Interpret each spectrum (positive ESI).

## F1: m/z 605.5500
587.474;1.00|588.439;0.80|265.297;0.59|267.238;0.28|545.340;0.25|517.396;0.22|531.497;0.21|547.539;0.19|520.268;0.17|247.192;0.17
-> The ion is C39H73O4+. This scan alone may not settle the call. It comes off at 1197 s.

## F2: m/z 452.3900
133.085;1.00|239.148;0.19 (C10H23O6+)|177.111;0.16|151.096;0.09 (C6H15O4+)|280.298;0.07|97.101;0.05 (C7H13+)|164.105;0.05 (C10H14NO+)|106.895;0.05|109.101;0.04|175.106;0.03
-> [M+NH4]+ of C24H50O6; a weak lead is CCCCCCCCCCCCCCOCCOCCOCCOCCOCCO or something close to it. Likely class: Organooxygen compounds. Confidence 0.54. It comes off at 1439 s.
Possible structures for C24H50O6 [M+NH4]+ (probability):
CCCCCCCCCCCCCCOCCOCCOCCOCCOCCO (0.54)
not listed (0.46)

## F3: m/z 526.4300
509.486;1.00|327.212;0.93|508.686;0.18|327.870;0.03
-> The ion is C27H60NO8+. This scan alone may not settle the call. Much of the strong signal is not assigned to this ion. It comes off at 1218 s.

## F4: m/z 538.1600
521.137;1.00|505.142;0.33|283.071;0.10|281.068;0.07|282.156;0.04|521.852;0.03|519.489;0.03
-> Ranked ion formulas (unconfirmed): C30H24N3O7+ (81% of fragment height); C25H29N3NaO7S+ (81% of fragment height). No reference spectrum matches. It comes off at 1177 s.

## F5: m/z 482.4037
133.086;1.00|177.112;0.18|283.174;0.16 (C12H27O7+)|239.148;0.06 (C10H23O6+)|195.122;0.05 (C8H19O5+)|227.199;0.03|151.096;0.02
-> Tentative composition C25H56NO7+. This spectrum alone may not be enough to confirm it. Confidence 0.52. It comes off at 1238 s.
Possible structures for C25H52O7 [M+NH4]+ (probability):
CCCCCCCCCCCCCOCCOCCOCCOCCOCCOCCO (0.10)
CCCCCCCCCCCC(C)OCCOCCOCCOCCOCCOCCO (in silico) (0.05)
not listed (0.85)

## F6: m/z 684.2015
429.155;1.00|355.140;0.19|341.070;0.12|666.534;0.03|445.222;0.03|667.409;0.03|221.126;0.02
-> Reads as siloxane background ion. This scan alone may not settle the call. Confidence 0.93. It comes off at 1309 s.

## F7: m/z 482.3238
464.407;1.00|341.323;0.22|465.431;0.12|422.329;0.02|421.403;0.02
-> Tentative composition C23H49NO7P+. This ion alone may not settle the call. Much of the strong signal is not assigned to this ion. It comes off at 1474 s.

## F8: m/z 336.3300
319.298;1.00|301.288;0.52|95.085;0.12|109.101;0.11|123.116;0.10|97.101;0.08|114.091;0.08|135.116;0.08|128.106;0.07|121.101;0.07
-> Low-mass fragments fit 135.116 C10H15+, 123.116 C9H15+, 121.101 C9H13+, 109.101 C8H13+, 97.101 C7H13+, 95.085 C7H11+. No formula scored well. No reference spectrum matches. It comes off at 1248 s.

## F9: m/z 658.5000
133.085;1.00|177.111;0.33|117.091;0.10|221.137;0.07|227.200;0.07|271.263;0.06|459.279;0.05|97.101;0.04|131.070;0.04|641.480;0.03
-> Ranked ion formulas (unconfirmed): C40H68NO6+ (90% of fragment height); C37H72NO6S+ (97% of fragment height). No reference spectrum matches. It comes off at 1215 s.

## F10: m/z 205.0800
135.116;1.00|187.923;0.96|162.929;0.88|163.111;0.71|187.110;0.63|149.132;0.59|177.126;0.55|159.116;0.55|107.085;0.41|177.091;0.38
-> No formula scored well. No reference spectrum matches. It comes off at 1206 s.

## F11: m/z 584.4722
133.085;1.00 (C6H13O3+)|177.111;0.28 (C8H17O4+)|371.227;0.10 (C16H35O9+)|327.200;0.03|221.138;0.02|283.174;0.02
-> Tentative composition C30H66NO9+. Likely class: Organooxygen compounds. Confidence 0.66. It comes off at 1337 s.
Possible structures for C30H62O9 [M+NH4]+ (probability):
CCCCCCCCCCCCCCOCCOCCOCCOCCOCCOCCOCCOCCO (0.29)
not listed (0.71)

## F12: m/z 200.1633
116.107;1.00 (C6H14NO+ loss of C5H8O)|158.117;0.73 (C8H16NO2+ loss of C3H6)|139.122;0.32|140.126;0.21|98.096;0.18 (C6H12N+)|200.164;0.18 (C11H22NO2+ (precursor))|140.106;0.08 (C8H14NO+ loss of C3H8O)|99.080;0.03|97.076;0.03
-> C11H22NO2+; most likely C11H21NO2 as [M+H]+. No structure assigned. Confidence 0.74. It comes off at 1432 s.

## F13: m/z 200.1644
116.107;1.00 (C6H14NO+ loss of C5H8O)|158.117;0.42 (C8H16NO2+ loss of C3H6)|139.123;0.27|140.126;0.20|98.096;0.18 (C6H12N+)|200.164;0.06 (C11H22NO2+ (precursor))|140.106;0.04 (C8H14NO+ loss of C3H8O)|97.076;0.04|99.080;0.03
-> C11H22NO2+; most likely C11H21NO2 as [M+H]+. No structure assigned. Confidence 0.74. It comes off at 1273 s.

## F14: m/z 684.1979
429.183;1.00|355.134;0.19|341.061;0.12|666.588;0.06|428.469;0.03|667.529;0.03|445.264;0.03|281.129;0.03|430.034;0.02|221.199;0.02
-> Reads as siloxane background ion. This scan alone may not settle the call. Confidence 0.93. It comes off at 1188 s.

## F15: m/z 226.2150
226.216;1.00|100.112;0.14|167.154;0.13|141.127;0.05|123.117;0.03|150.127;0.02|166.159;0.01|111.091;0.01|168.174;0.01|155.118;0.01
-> Low-mass fragments fit 168.174 C11H22N+, 167.154 C10H19N2+, 166.159 C11H20N+, 123.117 C9H15+, 100.112 C6H14N+. No formula scored well. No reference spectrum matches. It comes off at 1396 s.

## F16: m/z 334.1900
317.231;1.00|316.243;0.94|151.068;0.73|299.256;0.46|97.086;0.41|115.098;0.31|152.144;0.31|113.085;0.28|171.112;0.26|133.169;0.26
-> Low-mass fragments fit 152.144 C10H18N+. No formula scored well. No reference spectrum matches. It comes off at 1354 s.

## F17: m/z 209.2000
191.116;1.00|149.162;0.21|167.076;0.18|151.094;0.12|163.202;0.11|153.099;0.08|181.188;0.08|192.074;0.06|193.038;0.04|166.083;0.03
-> Tentative composition C13H25N2+. This scan alone may not settle the call. Much of the strong signal is not assigned to this ion. It comes off at 1251 s.

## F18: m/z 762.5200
184.073;1.00 (C5H15NO4P+)|577.516;0.27 (C37H69O4+)|185.076;0.15|361.024;0.11|301.060;0.10 (C16H14O4P+)|149.044;0.06 (C5H9O5+)|357.073;0.05|104.107;0.05 (C5H14NO+)|343.013;0.05|441.492;0.05
-> Tentatively the lipid PS 34:1 (C40H76NO10P, [M+H]+). Confidence 0.56. It comes off at 1160 s.

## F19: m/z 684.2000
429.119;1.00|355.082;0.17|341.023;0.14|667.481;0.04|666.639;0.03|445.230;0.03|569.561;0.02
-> Reads as siloxane background ion. This scan alone may not settle the call. Confidence 0.93. It comes off at 1445 s.

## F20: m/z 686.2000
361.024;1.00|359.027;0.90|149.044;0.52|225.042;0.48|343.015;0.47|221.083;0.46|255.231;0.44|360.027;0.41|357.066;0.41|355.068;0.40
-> Reads as siloxane background ion. Confidence 0.95. It comes off at 1194 s.

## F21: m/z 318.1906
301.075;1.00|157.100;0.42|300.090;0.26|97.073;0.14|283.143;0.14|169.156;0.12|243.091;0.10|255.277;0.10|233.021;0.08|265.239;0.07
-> The ion is C15H28NO6+. This scan alone may not settle the call. Much of the strong signal is not assigned to this ion. It comes off at 1326 s.

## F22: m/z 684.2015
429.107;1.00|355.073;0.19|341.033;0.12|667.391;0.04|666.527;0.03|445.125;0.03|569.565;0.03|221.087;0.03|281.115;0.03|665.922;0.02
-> Reads as siloxane background ion. This scan alone may not settle the call. Confidence 0.93. It comes off at 1369 s.

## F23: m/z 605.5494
587.542;1.00 (C39H71O3+ loss of H2O)|265.287;0.75 (C19H37+)|588.578;0.58|267.304;0.35 (C19H39+)|247.267;0.23|545.519;0.20|531.553;0.20 (C37H71O+ loss of C2H2O3)|597.562;0.16|321.378;0.15|547.484;0.13
-> Tentative composition C39H73O4+. Confidence 0.66. It comes off at 1283 s.

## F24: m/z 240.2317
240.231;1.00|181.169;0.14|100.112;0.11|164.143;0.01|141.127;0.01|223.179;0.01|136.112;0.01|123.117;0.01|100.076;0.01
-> Tentative composition C15H30NO+. It comes off at 1481 s.

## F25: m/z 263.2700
132.138;1.00 (C7H18NO+)|175.111;0.03|165.091;0.03|151.075;0.02|245.225;0.02|149.095;0.02
-> Tentative composition C14H35N2O2+. Confidence 0.74. It comes off at 1184 s.

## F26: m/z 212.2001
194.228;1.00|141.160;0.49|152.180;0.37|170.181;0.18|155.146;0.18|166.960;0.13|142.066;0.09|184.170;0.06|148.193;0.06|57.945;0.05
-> Neutral losses: C2H4O2 to 152.180. No formula scored well. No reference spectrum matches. It comes off at 1342 s.

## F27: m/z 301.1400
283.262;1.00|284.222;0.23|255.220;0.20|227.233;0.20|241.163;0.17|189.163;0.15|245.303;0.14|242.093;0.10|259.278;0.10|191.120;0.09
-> The ion is C16H22NaO4+. This ion alone may not settle the call. Much of the strong signal is not assigned to this ion. It comes off at 1219 s.

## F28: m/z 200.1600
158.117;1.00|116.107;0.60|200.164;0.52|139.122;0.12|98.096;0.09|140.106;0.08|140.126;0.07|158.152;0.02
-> No formula scored well. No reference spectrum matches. It comes off at 1201 s.

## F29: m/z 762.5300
184.072;1.00 (C5H15NO4P+)|185.076;0.16|133.085;0.11|149.044;0.05 (C5H9O5+)|301.056;0.05|299.060;0.05|186.077;0.04|359.028;0.04|577.520;0.04|124.999;0.04
-> C40H77NO10P+; most likely C40H76NO10P as [M+H]+. No structure assigned. Likely class: Glycerophospholipids. Confidence 0.92. It comes off at 1300 s.

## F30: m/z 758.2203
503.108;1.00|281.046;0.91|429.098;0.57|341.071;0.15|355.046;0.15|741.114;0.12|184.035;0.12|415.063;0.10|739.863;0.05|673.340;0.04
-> Reads as siloxane background ion. This scan alone may not settle the call. Confidence 0.93. It comes off at 1315 s.

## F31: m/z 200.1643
116.107;1.00 (C6H14NO+ loss of C5H8O)|158.117;0.71 (C8H16NO2+ loss of C3H6)|139.122;0.27|140.126;0.20|98.096;0.20 (C6H12N+)|200.164;0.19 (C11H22NO2+ (precursor))|140.106;0.08 (C8H14NO+ loss of C3H8O)|97.076;0.03|158.152;0.03|99.080;0.03
-> C11H22NO2+; most likely C11H21NO2 as [M+H]+. No structure assigned. Confidence 0.74. It comes off at 1334 s.

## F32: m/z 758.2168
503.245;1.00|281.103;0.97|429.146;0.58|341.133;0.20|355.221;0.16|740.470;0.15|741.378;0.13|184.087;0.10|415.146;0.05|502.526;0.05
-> Reads as siloxane background ion. This scan alone may not settle the call. Confidence 0.93. It comes off at 1194 s.

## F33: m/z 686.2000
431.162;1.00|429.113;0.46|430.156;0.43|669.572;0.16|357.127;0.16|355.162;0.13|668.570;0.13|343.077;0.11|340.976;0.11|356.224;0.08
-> Reads as siloxane background ion. This scan alone may not settle the call. Confidence 0.93. It comes off at 1343 s.

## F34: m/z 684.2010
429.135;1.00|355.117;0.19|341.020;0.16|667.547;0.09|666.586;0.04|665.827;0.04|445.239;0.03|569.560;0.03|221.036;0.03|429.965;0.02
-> Reads as siloxane background ion. This scan alone may not settle the call. Confidence 0.93. It comes off at 1505 s.

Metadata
Species: Homo sapiens
Mass spectrometer: LTQ Orbitrap Velos
Sample metadata: time: 36 h; method: lipidomics LC-MS/MS, HSST3 column, positive mode; material: primary lung fibroblasts; treatment: icMERS-CoV infection
Study: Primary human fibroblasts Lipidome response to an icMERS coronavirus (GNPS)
